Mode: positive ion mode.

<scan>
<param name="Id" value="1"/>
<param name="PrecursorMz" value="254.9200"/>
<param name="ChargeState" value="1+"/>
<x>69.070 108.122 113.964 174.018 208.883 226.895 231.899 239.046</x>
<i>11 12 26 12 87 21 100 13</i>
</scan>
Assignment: Reads as inorganic or metal-containing ion. Estimated probability 0.80. It comes off at 361 s.

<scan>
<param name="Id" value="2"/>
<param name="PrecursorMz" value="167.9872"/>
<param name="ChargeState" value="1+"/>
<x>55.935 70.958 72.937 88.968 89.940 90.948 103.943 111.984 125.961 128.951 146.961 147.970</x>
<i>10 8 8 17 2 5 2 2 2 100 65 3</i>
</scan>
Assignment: Reads as inorganic or metal-containing ion. Estimated probability 0.80. It comes off at 363 s.

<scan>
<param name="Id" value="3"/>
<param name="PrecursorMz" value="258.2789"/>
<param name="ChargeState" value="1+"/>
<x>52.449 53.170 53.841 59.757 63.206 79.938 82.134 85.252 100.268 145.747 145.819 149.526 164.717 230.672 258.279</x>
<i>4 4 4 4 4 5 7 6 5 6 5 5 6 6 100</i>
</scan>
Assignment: Ion formula C16H36NO+; adduct and structure open. This scan alone may not settle the call. It comes off at 624 s.

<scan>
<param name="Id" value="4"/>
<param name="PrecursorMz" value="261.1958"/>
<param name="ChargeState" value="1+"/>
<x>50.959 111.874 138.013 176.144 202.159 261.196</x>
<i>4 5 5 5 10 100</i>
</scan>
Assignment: Likely formula C16H24N2O ([M+H]+, ion C16H25N2O+). Estimated probability 0.88. It comes off at 630 s.

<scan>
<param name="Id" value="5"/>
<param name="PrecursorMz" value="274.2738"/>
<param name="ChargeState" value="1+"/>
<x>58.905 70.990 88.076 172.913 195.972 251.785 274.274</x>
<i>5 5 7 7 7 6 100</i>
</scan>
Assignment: Tentative composition C16H36NO2+. It comes off at 637 s.

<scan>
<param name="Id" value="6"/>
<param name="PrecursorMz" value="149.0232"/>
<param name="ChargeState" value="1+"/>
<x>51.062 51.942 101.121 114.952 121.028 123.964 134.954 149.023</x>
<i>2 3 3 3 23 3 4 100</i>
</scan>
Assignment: Neutral losses: CO to 121.028. Tentative composition C8H5O3+. Estimated probability 0.90. It comes off at 656 s.

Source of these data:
Instrument: Q Exactive
Run type: blank
Method: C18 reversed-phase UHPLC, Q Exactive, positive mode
Title: SEED - Rat Cecum
Accession: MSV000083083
